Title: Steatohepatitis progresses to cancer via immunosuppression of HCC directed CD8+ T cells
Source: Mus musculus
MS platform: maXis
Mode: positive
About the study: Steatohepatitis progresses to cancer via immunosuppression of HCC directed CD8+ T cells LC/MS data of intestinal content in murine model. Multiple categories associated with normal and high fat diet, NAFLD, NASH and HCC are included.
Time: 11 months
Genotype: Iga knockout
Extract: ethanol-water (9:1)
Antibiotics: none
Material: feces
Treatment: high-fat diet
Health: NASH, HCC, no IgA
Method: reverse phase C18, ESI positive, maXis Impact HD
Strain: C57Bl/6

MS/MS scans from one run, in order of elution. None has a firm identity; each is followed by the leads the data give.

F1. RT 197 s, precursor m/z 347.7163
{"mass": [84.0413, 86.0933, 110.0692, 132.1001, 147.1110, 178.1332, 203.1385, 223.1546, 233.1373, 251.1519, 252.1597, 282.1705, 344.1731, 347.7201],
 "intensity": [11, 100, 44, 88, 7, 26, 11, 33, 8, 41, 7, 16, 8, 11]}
Fragments with one fitting formula: 147.1110 C6H15N2O2+.

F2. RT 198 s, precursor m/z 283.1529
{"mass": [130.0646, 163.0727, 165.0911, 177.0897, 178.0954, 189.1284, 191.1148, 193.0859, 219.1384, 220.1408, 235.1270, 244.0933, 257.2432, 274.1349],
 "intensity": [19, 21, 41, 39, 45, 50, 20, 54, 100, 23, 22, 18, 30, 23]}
Fragments with one fitting formula: 130.0646 C9H8N+. Often a marker: 130.0646 (indole methylene); isomers are possible.

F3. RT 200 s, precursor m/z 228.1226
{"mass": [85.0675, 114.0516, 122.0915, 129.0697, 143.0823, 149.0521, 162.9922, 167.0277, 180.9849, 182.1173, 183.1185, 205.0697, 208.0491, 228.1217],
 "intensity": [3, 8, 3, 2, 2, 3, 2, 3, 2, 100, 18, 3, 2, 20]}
Likely formula C11H17NO4 ([M+H]+, ion C11H18NO4+). Likely class: Carboxylic acids and derivatives. A better scan would help confirm this. Estimated probability 0.91.
Peak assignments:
- 182.1173: C10H16NO2+ (loss of CH2O2)
- 228.1217: precursor

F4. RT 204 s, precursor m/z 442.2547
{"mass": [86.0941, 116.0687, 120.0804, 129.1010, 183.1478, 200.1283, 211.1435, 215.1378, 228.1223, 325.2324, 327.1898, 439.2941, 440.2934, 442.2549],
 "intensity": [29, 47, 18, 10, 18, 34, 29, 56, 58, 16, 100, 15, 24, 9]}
[M+H]+ of C21H35N3O7; a weak lead is COC(=O)CCC(=O)NC(CC(C)C)C(=O)NC(C(=O)N1CCCC1C(=O)O)C(C)C or something close to it. Likely class: Carboxylic acids and derivatives. Estimated probability 0.51.
Peak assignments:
- 120.0804: C8H10N+
- 129.1010: C6H13N2O+
- 183.1478: C10H19N2O+
- 211.1435: C11H19N2O2+
- 215.1378: C10H19N2O3+
- 228.1223: C11H18NO4+
- 327.1898: C16H27N2O5+
- 442.2549: precursor
Structure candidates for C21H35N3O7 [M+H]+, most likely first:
- COC(=O)CCC(=O)NC(CC(C)C)C(=O)NC(C(=O)N1CCCC1C(=O)O)C(C)C, p=0.11
- CC(C)CC(NC(=O)CCCC(=O)O)C(=O)NC(C(=O)N1CCCC1C(=O)O)C(C)C (in silico), p=0.03
- something else, p=0.86

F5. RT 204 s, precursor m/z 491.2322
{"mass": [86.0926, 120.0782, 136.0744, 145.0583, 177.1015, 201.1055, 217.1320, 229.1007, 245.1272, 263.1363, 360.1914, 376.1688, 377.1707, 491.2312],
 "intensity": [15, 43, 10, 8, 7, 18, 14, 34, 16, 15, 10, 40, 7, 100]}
Likely formula C24H34N4O5S ([M+H]+, ion C24H35N4O5S+). Likely class: Polypeptides. Estimated probability 0.90.
Peak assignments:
- 136.0744: C8H10NO+
- 177.1015: C10H13N2O+
- 217.1320: C13H17N2O+
- 229.1007: C18H13+
- 245.1272: C14H17N2O2+
- 263.1363: C14H19N2O3+
- 360.1914: C16H30N3O4S+
- 491.2312: precursor
Structure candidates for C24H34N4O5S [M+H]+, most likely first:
- CSCCC(N)C(=O)N1CCCC1C(=O)NC(Cc1ccccc1)C(=O)N1CCCC1C(=O)O (in silico), p=0.22
- something else, p=0.78

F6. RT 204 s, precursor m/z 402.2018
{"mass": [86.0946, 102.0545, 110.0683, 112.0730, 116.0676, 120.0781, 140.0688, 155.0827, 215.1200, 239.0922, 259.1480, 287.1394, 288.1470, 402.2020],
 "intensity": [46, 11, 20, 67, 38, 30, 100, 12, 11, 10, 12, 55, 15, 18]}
Likely formula C21H27N3O5 ([M+H]+, ion C21H28N3O5+). Estimated probability 0.80.
Peak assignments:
- 102.0545: C4H8NO2+
- 140.0688: C7H10NO2+
- 239.0922: C15H13NO2+•
- 287.1394: C19H17N3+•
- 288.1470: C19H18N3+
- 402.2020: precursor
Structure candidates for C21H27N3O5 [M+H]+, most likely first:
- CC(=O)N1CCCC1C(=O)NC(Cc1ccccc1)C(=O)N1CCCC1C(=O)O (in silico), p=0.11
- CC(=O)N1CCCC1C(=O)N1CCCC1C(=O)NC(Cc1ccccc1)C(=O)O (in silico), p=0.03
- something else, p=0.86

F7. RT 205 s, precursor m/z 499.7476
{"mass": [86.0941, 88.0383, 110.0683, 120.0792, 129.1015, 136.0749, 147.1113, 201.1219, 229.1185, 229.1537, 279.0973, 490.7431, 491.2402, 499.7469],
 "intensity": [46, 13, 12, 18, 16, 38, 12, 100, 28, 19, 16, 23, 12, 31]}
Fragments with one fitting formula: 147.1113 C6H15N2O2+, 136.0749 C8H10NO+, 129.1015 C6H13N2O+, 120.0792 C8H10N+, 88.0383 C3H6NO2+. Often a marker: 136.0749 (tyrosine immonium), 120.0792 (phenylalanine immonium); isomers are possible.

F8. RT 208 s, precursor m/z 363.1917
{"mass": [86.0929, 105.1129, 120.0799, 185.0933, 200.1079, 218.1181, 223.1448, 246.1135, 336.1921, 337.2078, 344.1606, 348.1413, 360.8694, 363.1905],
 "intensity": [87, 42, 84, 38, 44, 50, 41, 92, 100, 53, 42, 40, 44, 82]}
Ion formula probably C19H27N2O5+. A better scan would help confirm this. Much of the strong signal is not assigned to this ion.
